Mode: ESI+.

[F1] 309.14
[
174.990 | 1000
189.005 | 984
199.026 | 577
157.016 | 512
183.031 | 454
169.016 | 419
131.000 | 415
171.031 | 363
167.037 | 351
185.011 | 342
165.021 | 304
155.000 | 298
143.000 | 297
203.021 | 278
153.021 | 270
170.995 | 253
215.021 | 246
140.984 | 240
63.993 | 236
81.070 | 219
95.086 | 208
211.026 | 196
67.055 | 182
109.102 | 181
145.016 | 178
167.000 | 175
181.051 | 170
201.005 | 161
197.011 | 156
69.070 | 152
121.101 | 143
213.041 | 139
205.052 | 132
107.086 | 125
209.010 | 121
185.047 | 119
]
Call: Probably not a sample metabolite as such: nickel adduct ion, NiC13H31O2S+. (p = 0.58). Eluted at 403 s.

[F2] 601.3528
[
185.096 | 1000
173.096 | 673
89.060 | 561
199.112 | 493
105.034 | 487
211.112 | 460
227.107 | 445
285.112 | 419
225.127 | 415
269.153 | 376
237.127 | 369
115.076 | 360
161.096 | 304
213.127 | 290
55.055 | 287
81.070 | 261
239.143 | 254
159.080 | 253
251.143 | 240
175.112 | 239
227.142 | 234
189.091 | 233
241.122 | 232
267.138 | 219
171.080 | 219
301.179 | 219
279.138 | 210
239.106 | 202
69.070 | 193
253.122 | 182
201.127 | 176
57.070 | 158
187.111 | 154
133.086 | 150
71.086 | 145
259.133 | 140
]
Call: By mass alone: 115.076 C6H11O2+, 89.060 C4H9O2+, 81.070 C6H9+, 71.086 C5H11+, 69.070 C5H9+, 57.070 C4H9+, 55.055 C4H7+. Often a marker: 89.060 (polyethylene glycol unit); isomers are possible. No confident formula. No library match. Eluted at 406 s.

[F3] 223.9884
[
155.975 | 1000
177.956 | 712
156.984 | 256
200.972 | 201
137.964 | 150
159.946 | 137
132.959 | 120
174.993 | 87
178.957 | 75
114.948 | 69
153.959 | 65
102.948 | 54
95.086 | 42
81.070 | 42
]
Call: Reads as inorganic or metal-containing ion. (p = 0.80). Eluted at 409 s.

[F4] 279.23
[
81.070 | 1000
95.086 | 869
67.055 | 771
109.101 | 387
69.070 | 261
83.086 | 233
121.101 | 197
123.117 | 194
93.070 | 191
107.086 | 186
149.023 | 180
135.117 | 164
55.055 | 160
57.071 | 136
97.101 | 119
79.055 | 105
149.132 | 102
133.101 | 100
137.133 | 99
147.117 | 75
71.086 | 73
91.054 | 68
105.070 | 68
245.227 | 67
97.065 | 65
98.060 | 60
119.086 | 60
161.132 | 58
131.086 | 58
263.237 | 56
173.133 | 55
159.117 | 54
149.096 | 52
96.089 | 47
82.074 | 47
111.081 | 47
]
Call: By mass alone: 161.132 C12H17+, 149.132 C11H17+, 147.117 C11H15+, 123.117 C9H15+, 97.101 C7H13+, 83.086 C6H11+, 79.055 C6H7+, 71.086 C5H11+, 69.070 C5H9+, 67.055 C5H7+, 57.071 C4H9+, 55.055 C4H7+. No confident formula. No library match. Eluted at 411 s.

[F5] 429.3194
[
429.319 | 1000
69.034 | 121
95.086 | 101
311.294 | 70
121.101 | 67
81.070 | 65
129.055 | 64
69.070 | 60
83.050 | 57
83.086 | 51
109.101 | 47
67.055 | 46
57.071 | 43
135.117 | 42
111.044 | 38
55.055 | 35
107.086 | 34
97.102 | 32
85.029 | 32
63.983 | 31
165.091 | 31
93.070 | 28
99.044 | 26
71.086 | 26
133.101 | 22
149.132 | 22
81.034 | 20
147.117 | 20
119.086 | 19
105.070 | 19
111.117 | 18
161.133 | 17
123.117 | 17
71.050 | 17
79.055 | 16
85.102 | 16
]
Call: By mass alone: 161.133 C12H17+, 149.132 C11H17+, 147.117 C11H15+, 129.055 C6H9O3+, 123.117 C9H15+, 119.086 C9H11+, 111.117 C8H15+, 111.044 C6H7O2+, 109.101 C8H13+, 107.086 C8H11+, 105.070 C8H9+, 99.044 C5H7O2+, 97.102 C7H13+, 95.086 C7H11+, 93.070 C7H9+, 85.102 C6H13+, 85.029 C4H5O2+, 83.086 C6H11+, 83.050 C5H7O+, 81.070 C6H9+, 81.034 C5H5O+, 79.055 C6H7+, 71.086 C5H11+, 71.050 C4H7O+, 69.070 C5H9+, 69.034 C4H5O+, 67.055 C5H7+, 57.071 C4H9+, 55.055 C4H7+. No confident formula. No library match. Eluted at 408 s.

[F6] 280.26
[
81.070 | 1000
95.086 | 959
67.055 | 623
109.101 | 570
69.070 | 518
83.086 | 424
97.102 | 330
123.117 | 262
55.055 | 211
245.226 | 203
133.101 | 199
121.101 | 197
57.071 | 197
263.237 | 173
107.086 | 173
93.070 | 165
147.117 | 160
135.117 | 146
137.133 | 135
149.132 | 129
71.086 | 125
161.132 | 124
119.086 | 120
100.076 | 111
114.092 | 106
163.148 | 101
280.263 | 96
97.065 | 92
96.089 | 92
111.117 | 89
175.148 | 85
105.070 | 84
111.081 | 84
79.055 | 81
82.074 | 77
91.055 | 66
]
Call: By mass alone: 79.055 C6H7+, 71.086 C5H11+, 69.070 C5H9+, 67.055 C5H7+, 57.071 C4H9+, 55.055 C4H7+. No confident formula. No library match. Eluted at 404 s.

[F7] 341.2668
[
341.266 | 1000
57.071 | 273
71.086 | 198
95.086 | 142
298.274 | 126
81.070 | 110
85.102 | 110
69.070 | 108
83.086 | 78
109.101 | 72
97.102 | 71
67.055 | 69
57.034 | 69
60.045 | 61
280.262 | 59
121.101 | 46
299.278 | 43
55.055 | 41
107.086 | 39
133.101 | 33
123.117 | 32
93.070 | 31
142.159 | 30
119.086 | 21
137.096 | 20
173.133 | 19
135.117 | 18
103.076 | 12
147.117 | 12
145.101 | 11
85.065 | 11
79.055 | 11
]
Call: By mass alone: 142.159 C9H20N+, 123.117 C9H15+, 119.086 C9H11+, 109.101 C8H13+, 107.086 C8H11+, 97.102 C7H13+, 95.086 C7H11+, 93.070 C7H9+, 85.102 C6H13+, 83.086 C6H11+, 81.070 C6H9+, 71.086 C5H11+, 69.070 C5H9+, 67.055 C5H7+, 60.045 C2H6NO+, 57.071 C4H9+, 57.034 C3H5O+, 55.055 C4H7+. No confident formula. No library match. Eluted at 407 s.

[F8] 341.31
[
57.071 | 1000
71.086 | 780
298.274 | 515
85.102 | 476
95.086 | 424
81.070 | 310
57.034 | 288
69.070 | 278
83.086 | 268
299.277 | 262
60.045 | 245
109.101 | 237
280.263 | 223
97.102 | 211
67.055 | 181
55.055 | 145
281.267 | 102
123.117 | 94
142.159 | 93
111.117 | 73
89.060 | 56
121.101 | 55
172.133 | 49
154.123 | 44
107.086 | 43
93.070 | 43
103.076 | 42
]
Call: By mass alone: 123.117 C9H15+, 111.117 C8H15+, 109.101 C8H13+, 97.102 C7H13+, 95.086 C7H11+, 89.060 C4H9O2+, 85.102 C6H13+, 83.086 C6H11+, 81.070 C6H9+, 71.086 C5H11+, 69.070 C5H9+, 67.055 C5H7+, 60.045 C2H6NO+, 57.071 C4H9+, 57.034 C3H5O+, 55.055 C4H7+. No confident formula. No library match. Eluted at 404 s.

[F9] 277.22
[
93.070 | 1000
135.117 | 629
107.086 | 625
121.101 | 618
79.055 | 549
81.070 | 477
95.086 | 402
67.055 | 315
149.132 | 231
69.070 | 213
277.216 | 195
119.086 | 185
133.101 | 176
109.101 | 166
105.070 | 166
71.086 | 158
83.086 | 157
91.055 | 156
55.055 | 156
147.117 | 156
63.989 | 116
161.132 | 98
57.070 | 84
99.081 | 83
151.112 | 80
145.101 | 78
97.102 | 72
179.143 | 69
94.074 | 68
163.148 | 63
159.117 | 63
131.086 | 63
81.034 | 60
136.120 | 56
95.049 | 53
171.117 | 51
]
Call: By mass alone: 71.086 C5H11+, 69.070 C5H9+, 67.055 C5H7+, 57.070 C4H9+, 55.055 C4H7+. No confident formula. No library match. Eluted at 407 s.

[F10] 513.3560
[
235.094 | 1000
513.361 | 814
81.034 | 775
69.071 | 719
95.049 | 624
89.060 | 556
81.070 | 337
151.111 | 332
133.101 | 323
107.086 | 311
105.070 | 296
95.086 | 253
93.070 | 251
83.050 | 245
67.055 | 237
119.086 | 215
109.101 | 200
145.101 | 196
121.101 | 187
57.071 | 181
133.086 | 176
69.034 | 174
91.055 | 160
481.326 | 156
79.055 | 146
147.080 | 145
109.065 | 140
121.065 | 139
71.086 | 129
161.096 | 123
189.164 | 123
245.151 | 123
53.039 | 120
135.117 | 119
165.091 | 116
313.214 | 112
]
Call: By mass alone: 145.101 C11H13+, 121.065 C8H9O+, 119.086 C9H11+, 109.101 C8H13+, 109.065 C7H9O+, 107.086 C8H11+, 105.070 C8H9+, 95.086 C7H11+, 95.049 C6H7O+, 93.070 C7H9+, 91.055 C7H7+, 89.060 C4H9O2+, 83.050 C5H7O+, 81.070 C6H9+, 81.034 C5H5O+, 79.055 C6H7+, 71.086 C5H11+, 69.071 C5H9+, 69.034 C4H5O+, 67.055 C5H7+, 57.071 C4H9+, 53.039 C4H5+. Often a marker: 91.055 (benzyl or tropylium), 89.060 (polyethylene glycol unit); isomers are possible. No confident formula. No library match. Eluted at 410 s.

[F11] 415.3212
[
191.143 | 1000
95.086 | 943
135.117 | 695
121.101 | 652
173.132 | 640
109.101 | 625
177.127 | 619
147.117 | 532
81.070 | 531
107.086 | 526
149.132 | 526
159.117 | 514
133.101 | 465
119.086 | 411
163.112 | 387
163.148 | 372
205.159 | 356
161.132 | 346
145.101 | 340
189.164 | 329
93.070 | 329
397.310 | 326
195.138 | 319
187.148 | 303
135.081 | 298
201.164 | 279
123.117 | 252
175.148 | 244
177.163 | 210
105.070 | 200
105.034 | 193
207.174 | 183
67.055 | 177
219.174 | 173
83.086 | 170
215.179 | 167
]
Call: By mass alone: 173.132 C13H17+, 163.148 C12H19+, 161.132 C12H17+, 159.117 C12H15+, 149.132 C11H17+, 147.117 C11H15+, 145.101 C11H13+, 135.081 C9H11O+, 123.117 C9H15+, 119.086 C9H11+, 109.101 C8H13+, 107.086 C8H11+, 105.070 C8H9+, 95.086 C7H11+, 93.070 C7H9+, 83.086 C6H11+, 81.070 C6H9+, 67.055 C5H7+. No confident formula. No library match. Eluted at 403 s.

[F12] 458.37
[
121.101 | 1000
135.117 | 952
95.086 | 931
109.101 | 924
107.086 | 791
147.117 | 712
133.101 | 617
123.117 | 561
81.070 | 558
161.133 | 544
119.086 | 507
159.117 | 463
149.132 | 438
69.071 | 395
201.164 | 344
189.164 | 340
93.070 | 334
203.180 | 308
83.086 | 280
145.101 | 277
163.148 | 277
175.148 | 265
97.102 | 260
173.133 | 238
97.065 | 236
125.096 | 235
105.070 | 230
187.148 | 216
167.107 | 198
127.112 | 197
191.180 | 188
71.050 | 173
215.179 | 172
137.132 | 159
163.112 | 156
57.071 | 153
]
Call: Composition C30H49O3+; not identified further. The selected precursor is its M+1 isotope peak. (p = 0.96). Eluted at 409 s.

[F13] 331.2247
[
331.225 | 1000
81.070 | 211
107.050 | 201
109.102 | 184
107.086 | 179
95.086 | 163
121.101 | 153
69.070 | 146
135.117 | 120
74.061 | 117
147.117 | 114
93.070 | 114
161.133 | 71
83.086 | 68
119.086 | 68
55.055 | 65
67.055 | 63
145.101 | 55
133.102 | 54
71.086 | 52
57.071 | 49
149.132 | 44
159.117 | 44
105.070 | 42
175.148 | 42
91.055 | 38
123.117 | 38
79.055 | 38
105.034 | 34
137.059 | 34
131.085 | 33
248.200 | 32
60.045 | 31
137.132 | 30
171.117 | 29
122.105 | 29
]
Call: By mass alone: 161.133 C12H17+, 149.132 C11H17+, 147.117 C11H15+, 137.132 C10H17+, 131.085 C10H11+, 123.117 C9H15+, 119.086 C9H11+, 109.102 C8H13+, 107.086 C8H11+, 107.050 C7H7O+, 105.070 C8H9+, 95.086 C7H11+, 93.070 C7H9+, 91.055 C7H7+, 83.086 C6H11+, 81.070 C6H9+, 79.055 C6H7+, 74.061 C3H8NO+, 71.086 C5H11+, 69.070 C5H9+, 67.055 C5H7+, 60.045 C2H6NO+, 57.071 C4H9+, 55.055 C4H7+. Often a marker: 91.055 (benzyl or tropylium); isomers are possible. No confident formula. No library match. Eluted at 411 s.

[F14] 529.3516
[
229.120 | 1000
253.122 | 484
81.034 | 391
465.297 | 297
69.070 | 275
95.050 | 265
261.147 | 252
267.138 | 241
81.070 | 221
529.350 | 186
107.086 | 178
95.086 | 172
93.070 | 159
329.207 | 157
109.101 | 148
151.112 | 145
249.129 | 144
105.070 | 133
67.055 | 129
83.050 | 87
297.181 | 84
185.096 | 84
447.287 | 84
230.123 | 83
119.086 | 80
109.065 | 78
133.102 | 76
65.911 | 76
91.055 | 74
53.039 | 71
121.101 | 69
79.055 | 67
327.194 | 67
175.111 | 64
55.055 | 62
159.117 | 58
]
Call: By mass alone: 159.117 C12H15+, 151.112 C10H15O+, 119.086 C9H11+, 109.101 C8H13+, 109.065 C7H9O+, 107.086 C8H11+, 105.070 C8H9+, 95.086 C7H11+, 95.050 C6H7O+, 93.070 C7H9+, 91.055 C7H7+, 83.050 C5H7O+, 81.070 C6H9+, 81.034 C5H5O+, 79.055 C6H7+, 69.070 C5H9+, 67.055 C5H7+, 55.055 C4H7+, 53.039 C4H5+. No confident formula. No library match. Eluted at 409 s.

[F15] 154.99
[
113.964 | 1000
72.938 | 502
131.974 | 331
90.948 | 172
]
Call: Reads as inorganic or metal-containing ion. (p = 0.80). Eluted at 409 s.

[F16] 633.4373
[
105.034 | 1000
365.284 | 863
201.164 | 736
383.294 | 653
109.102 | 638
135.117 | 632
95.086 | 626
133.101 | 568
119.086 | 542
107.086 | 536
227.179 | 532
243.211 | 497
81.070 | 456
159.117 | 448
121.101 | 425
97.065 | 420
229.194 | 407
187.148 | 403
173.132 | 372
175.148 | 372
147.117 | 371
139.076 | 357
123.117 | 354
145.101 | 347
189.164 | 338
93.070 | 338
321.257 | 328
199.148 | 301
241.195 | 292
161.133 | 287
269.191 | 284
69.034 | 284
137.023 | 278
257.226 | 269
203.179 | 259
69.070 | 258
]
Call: By mass alone: 173.132 C13H17+, 161.133 C12H17+, 159.117 C12H15+, 147.117 C11H15+, 145.101 C11H13+, 123.117 C9H15+, 119.086 C9H11+, 109.102 C8H13+, 107.086 C8H11+, 97.065 C6H9O+, 95.086 C7H11+, 93.070 C7H9+, 81.070 C6H9+, 69.070 C5H9+, 69.034 C4H5O+. No confident formula. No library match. Eluted at 410 s.

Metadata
Organism: Euphorbiaceae
Acquired on: Q-Exactive Plus
Preparation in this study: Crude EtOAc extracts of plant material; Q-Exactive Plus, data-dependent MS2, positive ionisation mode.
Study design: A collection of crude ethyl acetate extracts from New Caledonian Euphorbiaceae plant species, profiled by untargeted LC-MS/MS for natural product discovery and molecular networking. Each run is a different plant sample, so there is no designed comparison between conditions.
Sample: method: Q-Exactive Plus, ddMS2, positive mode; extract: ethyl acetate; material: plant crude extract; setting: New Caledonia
Data set: New Caledonian Euphorbiaceae part1
